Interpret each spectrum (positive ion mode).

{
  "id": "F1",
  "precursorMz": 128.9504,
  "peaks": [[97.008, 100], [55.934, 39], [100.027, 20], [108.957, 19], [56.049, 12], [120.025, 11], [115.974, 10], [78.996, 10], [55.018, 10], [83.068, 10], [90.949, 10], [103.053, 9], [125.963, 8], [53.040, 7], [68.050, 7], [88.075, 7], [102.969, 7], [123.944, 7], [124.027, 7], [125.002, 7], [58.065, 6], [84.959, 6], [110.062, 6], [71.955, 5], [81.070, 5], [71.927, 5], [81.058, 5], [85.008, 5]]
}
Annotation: Best ion formula, uncertain: C2H3Cl2O2+. Some main peaks are unassigned, so the spectrum may be mixed. Eluted at 222 s.

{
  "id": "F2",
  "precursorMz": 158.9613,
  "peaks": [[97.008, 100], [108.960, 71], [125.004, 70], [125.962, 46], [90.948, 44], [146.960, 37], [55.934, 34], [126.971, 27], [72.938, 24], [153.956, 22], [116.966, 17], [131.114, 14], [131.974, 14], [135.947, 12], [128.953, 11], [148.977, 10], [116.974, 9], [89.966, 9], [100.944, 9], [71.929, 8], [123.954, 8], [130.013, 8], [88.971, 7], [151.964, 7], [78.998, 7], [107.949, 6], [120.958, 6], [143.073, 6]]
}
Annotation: Likely inorganic or metal-containing ion. (p = 0.80). Eluted at 223 s.

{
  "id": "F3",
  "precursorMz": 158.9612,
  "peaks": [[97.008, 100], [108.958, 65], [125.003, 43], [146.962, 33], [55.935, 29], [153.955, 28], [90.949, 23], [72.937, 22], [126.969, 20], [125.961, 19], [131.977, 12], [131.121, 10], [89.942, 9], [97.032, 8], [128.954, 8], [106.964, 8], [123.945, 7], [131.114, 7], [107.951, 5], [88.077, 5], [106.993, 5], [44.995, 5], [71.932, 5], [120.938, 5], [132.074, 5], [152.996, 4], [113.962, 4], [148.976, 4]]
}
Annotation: Likely inorganic or metal-containing ion. (p = 0.80). Eluted at 224 s.

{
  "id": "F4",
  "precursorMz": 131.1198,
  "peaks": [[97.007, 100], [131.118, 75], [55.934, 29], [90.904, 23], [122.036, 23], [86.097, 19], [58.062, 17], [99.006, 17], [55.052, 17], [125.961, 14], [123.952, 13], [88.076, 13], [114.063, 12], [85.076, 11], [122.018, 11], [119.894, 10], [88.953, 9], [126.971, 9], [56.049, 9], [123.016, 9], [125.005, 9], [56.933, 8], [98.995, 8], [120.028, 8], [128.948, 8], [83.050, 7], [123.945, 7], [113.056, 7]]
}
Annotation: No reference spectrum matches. No confident formula. By mass alone: 86.097 C5H12N+, 85.076 C4H9N2+. Eluted at 224 s.

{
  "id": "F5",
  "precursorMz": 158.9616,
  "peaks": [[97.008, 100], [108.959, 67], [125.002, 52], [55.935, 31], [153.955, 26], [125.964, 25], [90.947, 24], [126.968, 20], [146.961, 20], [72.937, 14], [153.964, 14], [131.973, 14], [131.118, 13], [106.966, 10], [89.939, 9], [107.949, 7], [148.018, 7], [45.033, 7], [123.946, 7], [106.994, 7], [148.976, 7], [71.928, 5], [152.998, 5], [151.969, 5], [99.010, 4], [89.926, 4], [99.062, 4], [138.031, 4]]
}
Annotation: Likely inorganic or metal-containing ion. (p = 0.80). Eluted at 225 s.

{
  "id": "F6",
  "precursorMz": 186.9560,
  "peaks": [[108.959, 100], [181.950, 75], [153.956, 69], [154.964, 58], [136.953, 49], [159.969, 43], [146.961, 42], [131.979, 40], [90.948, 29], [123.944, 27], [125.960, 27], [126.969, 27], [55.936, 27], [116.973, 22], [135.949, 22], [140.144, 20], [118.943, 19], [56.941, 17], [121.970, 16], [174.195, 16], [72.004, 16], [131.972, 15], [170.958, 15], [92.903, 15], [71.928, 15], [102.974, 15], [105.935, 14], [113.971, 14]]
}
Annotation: Likely inorganic or metal-containing ion. A better scan would help confirm this. (p = 0.78). Eluted at 226 s.

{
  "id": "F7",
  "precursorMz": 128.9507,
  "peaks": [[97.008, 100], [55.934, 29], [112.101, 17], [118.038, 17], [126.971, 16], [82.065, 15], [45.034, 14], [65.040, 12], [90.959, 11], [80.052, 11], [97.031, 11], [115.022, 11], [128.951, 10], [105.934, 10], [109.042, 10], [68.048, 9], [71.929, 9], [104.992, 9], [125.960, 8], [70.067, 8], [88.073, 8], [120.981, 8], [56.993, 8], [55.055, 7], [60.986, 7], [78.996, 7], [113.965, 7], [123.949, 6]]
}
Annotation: Best ion formula, uncertain: C2H3Cl2O2+. A better scan would help confirm this. Some main peaks are unassigned, so the spectrum may be mixed. Eluted at 226 s.

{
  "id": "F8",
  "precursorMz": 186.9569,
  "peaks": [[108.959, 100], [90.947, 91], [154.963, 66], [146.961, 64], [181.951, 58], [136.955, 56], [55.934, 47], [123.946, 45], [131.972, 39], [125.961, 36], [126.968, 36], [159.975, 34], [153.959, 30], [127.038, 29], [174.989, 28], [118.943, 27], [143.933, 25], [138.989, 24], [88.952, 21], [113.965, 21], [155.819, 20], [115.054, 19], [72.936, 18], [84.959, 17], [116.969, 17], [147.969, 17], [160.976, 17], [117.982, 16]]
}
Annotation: Likely inorganic or metal-containing ion. (p = 0.80). Eluted at 227 s.

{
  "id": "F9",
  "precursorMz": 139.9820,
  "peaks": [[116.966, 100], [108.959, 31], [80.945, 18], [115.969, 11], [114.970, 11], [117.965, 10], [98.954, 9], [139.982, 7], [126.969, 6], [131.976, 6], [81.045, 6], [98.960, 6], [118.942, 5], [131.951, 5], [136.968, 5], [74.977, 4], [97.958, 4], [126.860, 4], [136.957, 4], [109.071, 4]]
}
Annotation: Likely inorganic or metal-containing ion. (p = 0.65). Eluted at 227 s.

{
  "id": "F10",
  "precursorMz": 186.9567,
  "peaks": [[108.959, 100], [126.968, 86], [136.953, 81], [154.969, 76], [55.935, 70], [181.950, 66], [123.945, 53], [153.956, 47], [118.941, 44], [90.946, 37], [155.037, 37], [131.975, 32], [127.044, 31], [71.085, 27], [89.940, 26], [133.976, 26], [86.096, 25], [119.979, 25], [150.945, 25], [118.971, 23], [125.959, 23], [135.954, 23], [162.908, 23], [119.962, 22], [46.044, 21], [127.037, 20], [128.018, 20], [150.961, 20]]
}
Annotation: Likely inorganic or metal-containing ion. (p = 0.80). Eluted at 228 s.

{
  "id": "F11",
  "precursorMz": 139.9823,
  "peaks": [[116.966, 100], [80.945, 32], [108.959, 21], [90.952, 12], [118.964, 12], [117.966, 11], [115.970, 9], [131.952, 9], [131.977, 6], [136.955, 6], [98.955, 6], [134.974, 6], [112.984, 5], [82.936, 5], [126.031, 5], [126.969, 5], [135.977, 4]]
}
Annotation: Likely inorganic or metal-containing ion. (p = 0.65). Eluted at 228 s.

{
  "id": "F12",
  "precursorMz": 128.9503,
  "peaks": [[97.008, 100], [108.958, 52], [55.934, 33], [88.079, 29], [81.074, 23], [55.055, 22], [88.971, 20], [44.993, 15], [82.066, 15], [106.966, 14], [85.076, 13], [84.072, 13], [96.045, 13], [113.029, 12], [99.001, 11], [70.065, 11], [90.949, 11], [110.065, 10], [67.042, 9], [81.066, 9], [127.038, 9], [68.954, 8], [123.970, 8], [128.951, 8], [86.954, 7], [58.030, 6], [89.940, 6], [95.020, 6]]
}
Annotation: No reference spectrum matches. No confident formula. Eluted at 228 s.

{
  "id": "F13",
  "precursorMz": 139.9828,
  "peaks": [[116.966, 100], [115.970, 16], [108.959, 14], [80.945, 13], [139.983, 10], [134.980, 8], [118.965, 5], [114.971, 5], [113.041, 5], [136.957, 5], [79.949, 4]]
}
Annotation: Likely inorganic or metal-containing ion. (p = 0.65). Eluted at 229 s.

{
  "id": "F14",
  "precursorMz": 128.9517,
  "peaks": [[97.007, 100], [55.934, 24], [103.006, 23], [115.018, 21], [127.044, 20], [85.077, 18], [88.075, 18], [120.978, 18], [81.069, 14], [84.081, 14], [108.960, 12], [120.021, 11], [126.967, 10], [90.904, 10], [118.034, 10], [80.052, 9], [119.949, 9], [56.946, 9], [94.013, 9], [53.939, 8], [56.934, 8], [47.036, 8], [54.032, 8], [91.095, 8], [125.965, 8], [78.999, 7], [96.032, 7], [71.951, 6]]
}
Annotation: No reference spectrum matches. No confident formula. Eluted at 229 s.

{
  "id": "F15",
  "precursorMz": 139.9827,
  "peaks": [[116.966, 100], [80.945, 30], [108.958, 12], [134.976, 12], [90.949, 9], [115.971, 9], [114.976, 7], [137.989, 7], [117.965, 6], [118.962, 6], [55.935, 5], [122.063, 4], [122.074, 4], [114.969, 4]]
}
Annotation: Likely inorganic or metal-containing ion. (p = 0.65). Eluted at 231 s.

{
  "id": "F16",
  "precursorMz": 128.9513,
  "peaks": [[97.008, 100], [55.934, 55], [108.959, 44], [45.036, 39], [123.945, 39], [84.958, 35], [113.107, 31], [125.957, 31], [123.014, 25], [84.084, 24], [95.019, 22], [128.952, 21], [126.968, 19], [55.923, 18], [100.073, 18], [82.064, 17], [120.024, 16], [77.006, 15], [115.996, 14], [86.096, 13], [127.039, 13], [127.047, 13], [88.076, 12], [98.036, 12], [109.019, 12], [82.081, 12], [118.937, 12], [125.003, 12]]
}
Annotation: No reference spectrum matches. No confident formula. Eluted at 231 s.

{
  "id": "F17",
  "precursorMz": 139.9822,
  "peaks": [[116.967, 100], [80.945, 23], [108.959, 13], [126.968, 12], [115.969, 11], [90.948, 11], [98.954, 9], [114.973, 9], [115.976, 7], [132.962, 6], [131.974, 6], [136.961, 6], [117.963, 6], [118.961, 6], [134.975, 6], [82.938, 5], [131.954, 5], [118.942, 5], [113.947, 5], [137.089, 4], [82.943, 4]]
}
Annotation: Likely inorganic or metal-containing ion. (p = 0.65). Eluted at 232 s.

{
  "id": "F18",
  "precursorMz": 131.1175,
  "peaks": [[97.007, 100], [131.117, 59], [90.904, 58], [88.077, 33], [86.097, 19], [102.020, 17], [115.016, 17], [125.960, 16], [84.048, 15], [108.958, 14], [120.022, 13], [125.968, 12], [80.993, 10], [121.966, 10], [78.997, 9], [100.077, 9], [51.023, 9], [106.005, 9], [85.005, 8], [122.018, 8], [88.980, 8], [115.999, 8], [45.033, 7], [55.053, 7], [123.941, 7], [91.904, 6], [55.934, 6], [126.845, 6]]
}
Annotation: Best ion formula, uncertain: C6H15N2O+. Some main peaks are unassigned, so the spectrum may be mixed. Eluted at 232 s.

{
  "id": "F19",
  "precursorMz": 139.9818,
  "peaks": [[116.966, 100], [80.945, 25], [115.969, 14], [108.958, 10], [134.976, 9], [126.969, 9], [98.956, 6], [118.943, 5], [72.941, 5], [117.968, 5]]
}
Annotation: Likely inorganic or metal-containing ion. (p = 0.80). Eluted at 233 s.

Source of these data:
Sample origin: Dictyotales
Acquired on: UHPLC-ESI-MS qTof
Preparation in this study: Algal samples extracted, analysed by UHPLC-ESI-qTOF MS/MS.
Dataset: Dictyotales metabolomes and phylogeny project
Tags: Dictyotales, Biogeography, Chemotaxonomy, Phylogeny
